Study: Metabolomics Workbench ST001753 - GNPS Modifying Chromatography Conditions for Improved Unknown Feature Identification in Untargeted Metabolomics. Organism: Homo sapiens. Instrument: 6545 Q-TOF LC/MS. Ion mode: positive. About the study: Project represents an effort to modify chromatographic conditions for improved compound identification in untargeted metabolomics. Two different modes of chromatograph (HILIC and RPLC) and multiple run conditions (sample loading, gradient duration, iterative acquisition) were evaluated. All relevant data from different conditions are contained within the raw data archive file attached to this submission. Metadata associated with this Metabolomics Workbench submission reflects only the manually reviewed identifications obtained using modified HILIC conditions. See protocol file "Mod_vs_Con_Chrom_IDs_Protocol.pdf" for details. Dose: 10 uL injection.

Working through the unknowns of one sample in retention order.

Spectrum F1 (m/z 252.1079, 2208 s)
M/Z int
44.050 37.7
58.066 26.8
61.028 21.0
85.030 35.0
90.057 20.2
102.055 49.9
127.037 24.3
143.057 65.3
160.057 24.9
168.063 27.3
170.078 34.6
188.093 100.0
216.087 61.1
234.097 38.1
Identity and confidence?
C9H18NO7+; most likely C9H17NO7 as [M+H]+. No structure assigned. Likely class: Carboxylic acids and derivatives. Confidence 0.94.
Candidates for C9H17NO7 [M+H]+, with the chance of each: N-(1-Deoxy-1-fructosyl)alanine, CC(NCC1(O)OC(CO)C(O)C1O)C(=O)O: 0.16; N-(1-deoxy-fructopyranos-1-yl)-alanine betaine, CC(NCC1(O)OCC(O)C(O)C1O)C(=O)O: 0.11; CC(NCC(=O)C(O)C(O)C(O)CO)C(=O)O: 0.06; CC(NC(C=O)C(O)C(O)C(O)CO)C(=O)O: 0.04; CC(NC1(CO)OCC(O)C(O)C1O)C(=O)O: 0.04; none of these: 0.59
Peak assignments: 234.097 C9H16NO6+ loss of H2O; 216.087 C9H14NO5+ loss of 2 H2O; 102.055 C4H8NO2+ loss of C5H10O5; 61.028 C2H5O2+ loss of C7H13NO5; 58.066 C3H8N+ loss of C6H10O7; 44.050 C2H6N+

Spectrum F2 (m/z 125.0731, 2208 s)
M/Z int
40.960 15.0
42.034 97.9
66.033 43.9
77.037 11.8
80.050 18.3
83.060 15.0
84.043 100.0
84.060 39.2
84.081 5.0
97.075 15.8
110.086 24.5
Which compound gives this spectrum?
No annotation.

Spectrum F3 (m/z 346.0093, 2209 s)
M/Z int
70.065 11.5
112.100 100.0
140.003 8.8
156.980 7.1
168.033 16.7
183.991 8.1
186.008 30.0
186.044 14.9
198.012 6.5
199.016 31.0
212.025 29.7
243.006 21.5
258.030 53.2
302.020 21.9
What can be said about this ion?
Mass differences fit CO2 to 302.020. Low-mass fragments fit 70.065 C4H8N+.

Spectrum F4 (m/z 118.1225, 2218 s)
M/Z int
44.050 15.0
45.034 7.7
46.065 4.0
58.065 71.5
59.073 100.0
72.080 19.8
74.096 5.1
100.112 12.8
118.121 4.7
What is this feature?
[M+H]+ of C6H15NO, probably N,N-Diethylethanolamine, CCN(CC)CCO. Likely class: Organonitrogen compounds. Confidence 0.80.
Candidates for C6H15NO [M+H]+, with the chance of each: N,N-Diethylethanolamine, CCN(CC)CCO: 0.80; none of these: 0.20
Peak assignments: 100.112 C6H14N+ loss of H2O; 74.096 C4H12N+ loss of C2H4O; 72.080 C4H10N+ loss of C2H6O; 58.065 C3H8N+ loss of C3H8O; 46.065 C2H8N+ loss of C4H8O; 45.034 C2H5O+ loss of C4H11N; 44.050 C2H6N+ loss of C4H10O

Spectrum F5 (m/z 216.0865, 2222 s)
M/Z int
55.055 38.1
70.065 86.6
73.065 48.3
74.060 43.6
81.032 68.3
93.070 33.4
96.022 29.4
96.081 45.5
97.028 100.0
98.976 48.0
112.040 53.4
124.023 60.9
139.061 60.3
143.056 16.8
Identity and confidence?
Ion formula probably C9H14NO5+. Confidence 0.80.
Candidates for C9H13NO5 [M+H]+, with the chance of each: Succinyl-L-proline, O=C(O)CCC(=O)N1CCCC1C(=O)O: 0.11; none of these: 0.89
Peak assignments: 124.023 C2H6NO5+ loss of C7H8; 112.040 C5H6NO2+ loss of C4H8O3; 97.028 C5H5O2+ loss of C4H9NO3; 96.081 C6H10N+ loss of C3H4O5; 93.070 C7H9+ loss of C2H5NO5; 81.032 C5H5O+ loss of C4H9NO4; 74.060 C3H8NO+ loss of C6H6O4; 73.065 C4H9O+ loss of C5H5NO4; 70.065 C4H8N+ loss of C5H6O5; 55.055 C4H7+ loss of C5H7NO5

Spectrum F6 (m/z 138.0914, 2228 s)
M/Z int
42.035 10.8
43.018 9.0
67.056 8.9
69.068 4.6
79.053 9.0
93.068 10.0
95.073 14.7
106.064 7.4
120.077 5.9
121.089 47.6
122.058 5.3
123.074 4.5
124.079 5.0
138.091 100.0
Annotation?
Ion formula probably C8H12NO+. This spectrum alone may not be enough to confirm it. Confidence 0.84.
Candidates for C8H12NO [M]+, with the chance of each: 1-hydroxy-3,4,5-trimethylpyridin-1-ium, Cc1c[n+](O)cc(C)c1C: 0.14; 1-hydroxy-2,3,6-trimethylpyridin-1-ium, Cc1ccc(C)[n+](O)c1C: 0.12; 1-hydroxy-2,3,4-trimethylpyridin-1-ium, Cc1cc[n+](O)c(C)c1C: 0.09; 1-hydroxy-2,4,6-trimethylpyridin-1-ium, Cc1cc(C)[n+](O)c(C)c1: 0.08; 1-hydroxy-2,4,5-trimethylpyridin-1-ium, Cc1cc(C)[n+](O)cc1C: 0.03; none of these: 0.54
Peak assignments: 138.091 C8H12NO+ (precursor); 121.089 C8H11N+•; 106.064 C7H8N+ loss of CH4O; 43.018 C2H3O+ loss of C6H9N

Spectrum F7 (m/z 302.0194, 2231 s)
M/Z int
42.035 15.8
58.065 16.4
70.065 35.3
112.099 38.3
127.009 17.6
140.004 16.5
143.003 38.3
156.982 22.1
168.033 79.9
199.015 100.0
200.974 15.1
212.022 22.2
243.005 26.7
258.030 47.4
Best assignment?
Mass differences fit CO2 to 258.030. Low-mass fragments fit 70.065 C4H8N+, 58.065 C3H8N+, 42.035 C2H4N+. Possible markers: 70.065 (proline immonium).

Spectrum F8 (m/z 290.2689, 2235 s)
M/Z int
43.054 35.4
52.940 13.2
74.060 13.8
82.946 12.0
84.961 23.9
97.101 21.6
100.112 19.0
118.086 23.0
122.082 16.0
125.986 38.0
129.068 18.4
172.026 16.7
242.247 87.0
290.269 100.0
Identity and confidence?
Ion formula probably C16H36NO3+. Confidence 0.86.
Candidates for C16H32O3 [M+NH4]+, with the chance of each: 16-hydroxypalmitic acid, O=C(O)CCCCCCCCCCCCCCCO: 0.26; hydroxyhexadecanoate, CCCCCCCCCCCCCCC(O)C(=O)O: 0.08; 2-methoxypentadecanoic acid, CCCCCCCCCCCCCC(OC)C(=O)O: 0.06; none of these: 0.60
Peak assignments: 290.269 C16H36NO3+ (precursor); 242.247 C15H32NO+ loss of CH4O2; 122.082 C4H12NO3+ loss of C12H24; 118.086 C5H12NO2+ loss of C11H24O; 100.112 C6H14N+ loss of C10H22O3; 97.101 C7H13+ loss of C9H23NO3; 74.060 C3H8NO+; 43.054 C3H7+

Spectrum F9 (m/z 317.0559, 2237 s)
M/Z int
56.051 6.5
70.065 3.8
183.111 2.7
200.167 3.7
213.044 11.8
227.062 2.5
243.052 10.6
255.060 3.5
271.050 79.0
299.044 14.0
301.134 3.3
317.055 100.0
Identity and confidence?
Mass differences fit H2O to 299.044, CH2O2 to 271.050.

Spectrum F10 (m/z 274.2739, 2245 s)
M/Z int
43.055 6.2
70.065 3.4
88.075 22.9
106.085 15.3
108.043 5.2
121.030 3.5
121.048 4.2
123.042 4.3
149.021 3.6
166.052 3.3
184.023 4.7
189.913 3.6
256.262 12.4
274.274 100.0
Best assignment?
[M+H]+ of C16H35NO2; a weak lead is Lauryldiethanolamine, CCCCCCCCCCCCN(CCO)CCO or something close to it.

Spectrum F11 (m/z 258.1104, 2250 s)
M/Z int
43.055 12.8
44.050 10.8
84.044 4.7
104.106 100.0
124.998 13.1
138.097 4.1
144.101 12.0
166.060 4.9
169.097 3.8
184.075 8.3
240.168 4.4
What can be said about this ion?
The ion is C8H21NO6P+. Likely class: Glycerophospholipids. This scan alone may not settle the call. Confidence 0.98.
Peak assignments: 104.106 C5H14NO+ loss of C3H7O5P; 84.044 C4H6NO+ loss of C4H15O5P; 44.050 C2H6N+; 43.055 C3H7+

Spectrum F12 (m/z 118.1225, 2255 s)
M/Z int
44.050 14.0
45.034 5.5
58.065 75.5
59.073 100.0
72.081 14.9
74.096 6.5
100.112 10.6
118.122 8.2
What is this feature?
[M+H]+ of C6H15NO, probably N,N-Diethylethanolamine, CCN(CC)CCO. Likely class: Organonitrogen compounds. Confidence 0.80.
Candidates for C6H15NO [M+H]+, with the chance of each: N,N-Diethylethanolamine, CCN(CC)CCO: 0.80; none of these: 0.20
Peak assignments: 118.122 C6H16NO+ (precursor); 100.112 C6H14N+ loss of H2O; 74.096 C4H12N+ loss of C2H4O; 72.081 C4H10N+ loss of C2H6O; 58.065 C3H8N+ loss of C3H8O; 45.034 C2H5O+ loss of C4H11N; 44.050 C2H6N+ loss of C4H10O

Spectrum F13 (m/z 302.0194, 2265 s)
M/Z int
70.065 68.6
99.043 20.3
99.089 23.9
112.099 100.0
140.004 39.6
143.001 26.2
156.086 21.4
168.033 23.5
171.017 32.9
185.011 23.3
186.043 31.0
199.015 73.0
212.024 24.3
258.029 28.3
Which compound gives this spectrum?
Mass differences fit CO2 to 258.029. Low-mass fragments fit 70.065 C4H8N+. Possible markers: 70.065 (proline immonium).

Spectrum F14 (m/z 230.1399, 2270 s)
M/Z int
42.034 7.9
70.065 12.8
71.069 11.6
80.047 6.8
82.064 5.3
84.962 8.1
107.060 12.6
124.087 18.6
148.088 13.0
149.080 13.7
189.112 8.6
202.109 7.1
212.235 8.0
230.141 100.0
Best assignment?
The ion is C12H16N5+. This scan alone may not settle the call.

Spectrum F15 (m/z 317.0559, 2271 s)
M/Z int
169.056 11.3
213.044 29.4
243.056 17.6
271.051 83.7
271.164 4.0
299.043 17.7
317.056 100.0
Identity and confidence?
Mass differences fit CH2O2 to 271.051, C2H2O3 to 243.056. Ranked ion formulas (unconfirmed): C15H10FN2O5+ 0.68. Top candidate: [M+H]+ of C15H9FN2O5. If C15H10FN2O5+: main product ions: 271.051 C14H8FN2O3+, 243.056 C13H8FN2O2+.

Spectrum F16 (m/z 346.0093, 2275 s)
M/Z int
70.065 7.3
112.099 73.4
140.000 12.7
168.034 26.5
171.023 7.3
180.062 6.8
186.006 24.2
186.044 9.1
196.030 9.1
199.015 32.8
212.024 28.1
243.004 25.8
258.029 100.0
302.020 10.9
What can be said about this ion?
Mass differences fit CO2 to 302.020. Low-mass fragments fit 70.065 C4H8N+.

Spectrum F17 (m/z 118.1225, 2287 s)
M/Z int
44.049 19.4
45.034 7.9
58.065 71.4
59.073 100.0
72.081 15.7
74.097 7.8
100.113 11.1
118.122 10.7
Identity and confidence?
[M+H]+ of C6H15NO, probably N,N-Diethylethanolamine, CCN(CC)CCO. Likely class: Organonitrogen compounds. Confidence 0.80.
Candidates for C6H15NO [M+H]+, with the chance of each: N,N-Diethylethanolamine, CCN(CC)CCO: 0.80; none of these: 0.20
Peak assignments: 118.122 C6H16NO+ (precursor); 100.113 C6H14N+ loss of H2O; 74.097 C4H12N+ loss of C2H4O; 72.081 C4H10N+ loss of C2H6O; 58.065 C3H8N+ loss of C3H8O; 45.034 C2H5O+ loss of C4H11N; 44.049 C2H6N+ loss of C4H10O

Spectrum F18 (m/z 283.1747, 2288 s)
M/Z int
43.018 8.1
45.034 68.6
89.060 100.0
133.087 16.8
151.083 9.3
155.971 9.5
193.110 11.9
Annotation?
Tentatively Hexaethylene glycol, OCCOCCOCCOCCOCCOCCO (C12H26O7, [M+H]+). Likely class: Organooxygen compounds. Confidence 0.67.
Candidates for C12H26O7 [M+H]+, with the chance of each: Hexaethylene glycol, OCCOCCOCCOCCOCCOCCO: 0.67; none of these: 0.33
Peak assignments: 89.060 C4H9O2+ loss of C8H18O5; 45.034 C2H5O+; 43.018 C2H3O+

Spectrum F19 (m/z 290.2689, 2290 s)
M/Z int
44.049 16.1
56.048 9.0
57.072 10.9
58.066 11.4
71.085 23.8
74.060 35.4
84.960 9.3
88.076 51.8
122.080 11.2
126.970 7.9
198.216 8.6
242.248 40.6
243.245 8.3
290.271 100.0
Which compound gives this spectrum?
Ranked ion formulas (unconfirmed): C16H36NO3+ 0.65. If C16H36NO3+: main product ions: 242.248 C15H32NO+, 122.080 C4H12NO3+, 88.076 C4H10NO+, 74.060 C3H8NO+, 71.085 C5H11+, 58.066 C3H8N+, 56.048 C3H6N+, 44.049 C2H6N+.

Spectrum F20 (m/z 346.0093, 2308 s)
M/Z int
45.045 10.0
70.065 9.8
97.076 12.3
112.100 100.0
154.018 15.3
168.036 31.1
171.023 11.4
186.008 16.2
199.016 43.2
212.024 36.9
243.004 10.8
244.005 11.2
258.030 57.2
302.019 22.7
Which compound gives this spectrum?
Mass differences fit CO2 to 302.019. Low-mass fragments fit 97.076 C5H9N2+, 70.065 C4H8N+.

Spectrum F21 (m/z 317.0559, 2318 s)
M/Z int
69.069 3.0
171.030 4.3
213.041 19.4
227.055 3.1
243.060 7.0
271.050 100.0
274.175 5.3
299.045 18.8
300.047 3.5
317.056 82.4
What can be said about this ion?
Mass differences fit H2O to 299.045, CH2O2 to 271.050.

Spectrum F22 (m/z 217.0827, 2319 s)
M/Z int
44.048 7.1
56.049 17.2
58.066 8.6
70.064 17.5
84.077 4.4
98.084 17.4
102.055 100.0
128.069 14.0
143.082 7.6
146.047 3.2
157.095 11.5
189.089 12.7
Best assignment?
Ion formula probably C8H13N2O5+. This scan alone may not settle the call. Confidence 0.71.
Candidates, with the chance of each: 2-[4-(carboxymethyl)-3-oxopiperazin-1-yl]acetic acid, O=C(O)CN1CCN(CC(=O)O)C(=O)C1 as [M+H]+: 0.18; Ethylenediaminetriacetic acid, O=C(O)CNCCN(CC(=O)O)CC(=O)O as [M+H-H2O]+: 0.12; none of these: 0.70
Peak assignments: 143.082 C6H11N2O2+ loss of C2H2O3; 102.055 C4H8NO2+ loss of C4H5NO3; 70.064 C4H8N+ loss of C4H5NO5; 58.066 C3H8N+ loss of C5H5NO5; 56.049 C3H6N+ loss of C5H7NO5

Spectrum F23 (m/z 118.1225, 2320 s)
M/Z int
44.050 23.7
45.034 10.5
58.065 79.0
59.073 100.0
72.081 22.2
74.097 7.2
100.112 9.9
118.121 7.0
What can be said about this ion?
[M+H]+ of C6H15NO, probably N,N-Diethylethanolamine, CCN(CC)CCO. Likely class: Organonitrogen compounds. Confidence 0.80.
Candidates for C6H15NO [M+H]+, with the chance of each: N,N-Diethylethanolamine, CCN(CC)CCO: 0.80; none of these: 0.20
Peak assignments: 100.112 C6H14N+ loss of H2O; 74.097 C4H12N+ loss of C2H4O; 72.081 C4H10N+ loss of C2H6O; 58.065 C3H8N+ loss of C3H8O; 45.034 C2H5O+ loss of C4H11N; 44.050 C2H6N+ loss of C4H10O

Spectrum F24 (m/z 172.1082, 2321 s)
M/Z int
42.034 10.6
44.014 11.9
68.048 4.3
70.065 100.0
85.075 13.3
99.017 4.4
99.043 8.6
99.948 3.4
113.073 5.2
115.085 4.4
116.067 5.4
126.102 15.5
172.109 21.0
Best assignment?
C7H14N3O2+; most likely C7H13N3O2 as [M+H]+. No structure assigned. Likely class: Carboxylic acids and derivatives. Confidence 0.86.
Peak assignments: 172.109 C7H14N3O2+ (precursor); 126.102 C6H12N3+ loss of CH2O2; 85.075 C4H9N2+ loss of C3H5NO2; 70.065 C4H8N+ loss of C3H6N2O2; 44.014 CH2NO+ loss of C6H12N2O; 42.034 C2H4N+ loss of C5H10N2O2

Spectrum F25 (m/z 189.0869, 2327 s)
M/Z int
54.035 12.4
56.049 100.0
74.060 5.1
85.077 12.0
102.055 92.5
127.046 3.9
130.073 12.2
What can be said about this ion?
C7H13N2O4+; most likely C7H12N2O4 as [M+H]+. No structure assigned. Likely class: Carboxylic acids and derivatives. Confidence 0.81.
Candidates for C7H12N2O4 [M+H]+, with the chance of each: 2-[3-(carboxymethyl)imidazolidin-1-yl]acetic acid, O=C(O)CN1CCN(CC(=O)O)C1: 0.14; none of these: 0.86
Peak assignments: 102.055 C4H8NO2+ loss of C3H5NO2; 85.077 C4H9N2+ loss of C3H4O4; 74.060 C3H8NO+ loss of C4H5NO3; 56.049 C3H6N+ loss of C4H7NO4

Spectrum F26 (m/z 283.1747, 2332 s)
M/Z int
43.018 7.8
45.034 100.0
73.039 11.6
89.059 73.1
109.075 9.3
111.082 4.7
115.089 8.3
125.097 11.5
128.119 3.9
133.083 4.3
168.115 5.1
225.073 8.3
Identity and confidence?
Tentatively Hexaethylene glycol, OCCOCCOCCOCCOCCOCCO (C12H26O7, [M+H]+). Likely class: Organooxygen compounds. This scan alone may not settle the call. Confidence 0.68.
Candidates for C12H26O7 [M+H]+, with the chance of each: Hexaethylene glycol, OCCOCCOCCOCCOCCOCCO: 0.68; none of these: 0.32
Peak assignments: 125.097 C8H13O+ loss of C4H14O6; 89.059 C4H9O2+ loss of C8H18O5; 45.034 C2H5O+; 43.018 C2H3O+

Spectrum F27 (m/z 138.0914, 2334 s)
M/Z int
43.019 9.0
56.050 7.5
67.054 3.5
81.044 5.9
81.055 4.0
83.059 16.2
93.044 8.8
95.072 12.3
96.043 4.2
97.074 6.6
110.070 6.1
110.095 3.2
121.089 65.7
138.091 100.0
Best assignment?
C8H12NO+; most likely C8H11NO as [M+H]+. No structure assigned. Confidence 0.86.
Peak assignments: 138.091 C8H12NO+ (precursor); 121.089 C8H11N+•; 67.054 C5H7+ loss of C3H5NO; 56.050 C3H6N+ loss of C5H6O; 43.019 C2H3O+ loss of C6H9N

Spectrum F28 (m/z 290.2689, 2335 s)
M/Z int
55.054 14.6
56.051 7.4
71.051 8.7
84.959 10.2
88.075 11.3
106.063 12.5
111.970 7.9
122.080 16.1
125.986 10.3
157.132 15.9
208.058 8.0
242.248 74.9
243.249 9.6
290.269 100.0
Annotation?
Ion formula probably C16H36NO3+. Confidence 0.86.
Candidates for C16H32O3 [M+NH4]+, with the chance of each: 16-hydroxypalmitic acid, O=C(O)CCCCCCCCCCCCCCCO: 0.07; hydroxyhexadecanoate, CCCCCCCCCCCCCCC(O)C(=O)O: 0.03; none of these: 0.90
Peak assignments: 290.269 C16H36NO3+ (precursor); 242.248 C15H32NO+ loss of CH4O2; 88.075 C4H10NO+; 55.054 C4H7+

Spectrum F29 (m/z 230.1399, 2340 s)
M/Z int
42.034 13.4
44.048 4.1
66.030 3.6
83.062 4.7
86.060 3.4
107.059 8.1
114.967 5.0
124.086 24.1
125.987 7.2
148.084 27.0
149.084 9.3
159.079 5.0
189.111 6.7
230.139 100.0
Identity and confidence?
The ion is C12H16N5+. This scan alone may not settle the call.
